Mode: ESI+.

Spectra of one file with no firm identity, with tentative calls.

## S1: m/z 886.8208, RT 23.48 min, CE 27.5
strong (>30%): 67.054 [C5H7+] 69.070 [C5H9+] 71.085 [C5H11+] 81.070 [C6H9+] 83.085 [C6H11+] 85.101 [C6H13+] 95.085 [C7H11+] 97.101 [C7H13+] 109.101 [C8H13+] 117.070 [C9H9+]
Best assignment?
Likely formula C57H104O5 ([M+NH4]+, ion C57H108NO5+). A better scan would help confirm this. Confidence 0.81.

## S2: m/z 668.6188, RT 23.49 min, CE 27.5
strong (>30%): 57.070 [C4H9+] 67.054 [C5H7+] 71.086 [C5H11+] 81.070 [C6H9+] 83.085 [C6H11+] 95.085 [C7H11+] 97.101 [C7H13+] 109.101 [C8H13+] 123.117 239.237 [C16H31O+]
What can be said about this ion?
Best ion formula, uncertain: C41H82NO5+.

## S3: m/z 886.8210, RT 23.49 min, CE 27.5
strong (>30%): 67.054 [C5H7+] 69.070 [C5H9+] 71.086 [C5H11+] 81.070 [C6H9+] 83.085 [C6H11+] 85.101 [C6H13+] 95.085 [C7H11+] 97.101 [C7H13+] 109.101 [C8H13+] 117.070 [C9H9+]
Annotation?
Likely formula C57H104O5 ([M+NH4]+, ion C57H108NO5+). A better scan would help confirm this. Confidence 0.81.

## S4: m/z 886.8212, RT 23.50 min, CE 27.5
strong (>30%): 67.054 [C5H7+] 69.070 [C5H9+] 71.086 [C5H11+] 81.070 [C6H9+] 83.085 [C6H11+] 85.101 [C6H13+] 95.085 [C7H11+] 97.101 [C7H13+] 117.070 [C9H9+] 563.540 [C37H71O3+]
What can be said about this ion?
Likely formula C57H104O5 ([M+NH4]+, ion C57H108NO5+). A better scan would help confirm this. Confidence 0.81.

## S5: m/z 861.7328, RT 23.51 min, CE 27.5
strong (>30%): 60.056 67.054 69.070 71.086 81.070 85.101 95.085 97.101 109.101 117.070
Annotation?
By mass alone: 117.070 C9H9+, 109.101 C8H13+, 97.101 C7H13+, 95.085 C7H11+, 85.101 C6H13+, 81.070 C6H9+, 71.086 C5H11+, 69.070 C5H9+, 67.054 C5H7+. Formula: undetermined. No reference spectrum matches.

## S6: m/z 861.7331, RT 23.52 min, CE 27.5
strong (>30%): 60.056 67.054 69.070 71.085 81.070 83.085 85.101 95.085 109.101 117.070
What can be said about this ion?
By mass alone: 117.070 C9H9+, 109.101 C8H13+, 95.085 C7H11+, 85.101 C6H13+, 83.085 C6H11+, 81.070 C6H9+, 71.085 C5H11+, 69.070 C5H9+, 67.054 C5H7+. Formula: undetermined. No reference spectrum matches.

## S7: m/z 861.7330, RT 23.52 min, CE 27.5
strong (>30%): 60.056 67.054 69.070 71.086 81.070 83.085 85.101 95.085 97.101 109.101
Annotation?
By mass alone: 109.101 C8H13+, 97.101 C7H13+, 95.085 C7H11+, 85.101 C6H13+, 83.085 C6H11+, 81.070 C6H9+, 71.086 C5H11+, 69.070 C5H9+, 67.054 C5H7+. Formula: undetermined. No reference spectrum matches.

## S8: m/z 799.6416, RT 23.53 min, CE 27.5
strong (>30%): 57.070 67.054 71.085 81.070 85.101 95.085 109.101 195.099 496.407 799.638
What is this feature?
By mass alone: 109.101 C8H13+, 95.085 C7H11+, 85.101 C6H13+, 81.070 C6H9+, 71.085 C5H11+, 67.054 C5H7+, 57.070 C4H9+. Formula: undetermined. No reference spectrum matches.

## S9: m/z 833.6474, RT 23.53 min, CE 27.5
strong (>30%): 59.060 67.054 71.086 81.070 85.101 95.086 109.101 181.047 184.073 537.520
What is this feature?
By mass alone: 109.101 C8H13+, 95.086 C7H11+, 85.101 C6H13+, 81.070 C6H9+, 71.086 C5H11+, 67.054 C5H7+, 59.060 C2H7N2+. Formula: undetermined. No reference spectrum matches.

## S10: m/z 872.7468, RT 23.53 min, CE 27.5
strong (>30%): 67.054 [C5H7+] 81.070 [C6H9+] 95.085 [C7H11+] 109.101 [C8H13+] 468.375 494.390 495.399 496.408 497.409 523.430
What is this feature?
Best ion formula, uncertain: C53H103KNO5+. This ion alone may not settle the call. Confidence 0.66.

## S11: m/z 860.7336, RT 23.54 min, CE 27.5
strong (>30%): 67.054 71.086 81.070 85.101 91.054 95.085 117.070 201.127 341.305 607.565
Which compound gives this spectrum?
By mass alone: 117.070 C9H9+, 95.085 C7H11+, 91.054 C7H7+, 85.101 C6H13+, 81.070 C6H9+, 71.086 C5H11+, 67.054 C5H7+. Formula: undetermined. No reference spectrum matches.

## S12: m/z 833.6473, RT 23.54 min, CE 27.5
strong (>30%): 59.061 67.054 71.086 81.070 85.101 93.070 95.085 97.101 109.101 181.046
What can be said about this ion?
By mass alone: 109.101 C8H13+, 97.101 C7H13+, 95.085 C7H11+, 93.070 C7H9+, 85.101 C6H13+, 81.070 C6H9+, 71.086 C5H11+, 67.054 C5H7+, 59.061 C2H7N2+. Formula: undetermined. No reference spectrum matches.

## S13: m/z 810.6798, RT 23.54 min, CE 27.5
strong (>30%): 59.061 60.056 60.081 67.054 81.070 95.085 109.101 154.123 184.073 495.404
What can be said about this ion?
By mass alone: 154.123 C9H16NO+, 109.101 C8H13+, 95.085 C7H11+, 81.070 C6H9+, 67.054 C5H7+, 60.081 C3H10N+, 59.061 C2H7N2+. Formula: undetermined. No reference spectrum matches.

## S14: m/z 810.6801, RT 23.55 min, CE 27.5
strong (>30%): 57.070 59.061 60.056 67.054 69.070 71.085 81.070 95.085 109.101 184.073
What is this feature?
By mass alone: 109.101 C8H13+, 95.085 C7H11+, 81.070 C6H9+, 71.085 C5H11+, 69.070 C5H9+, 67.054 C5H7+, 59.061 C2H7N2+, 57.070 C4H9+. Formula: undetermined. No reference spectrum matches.

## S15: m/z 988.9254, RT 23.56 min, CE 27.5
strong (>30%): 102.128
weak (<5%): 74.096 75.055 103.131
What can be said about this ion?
Best ion formula, uncertain: C63H122NO6+. Class: Glycerolipids. Confidence 0.72.
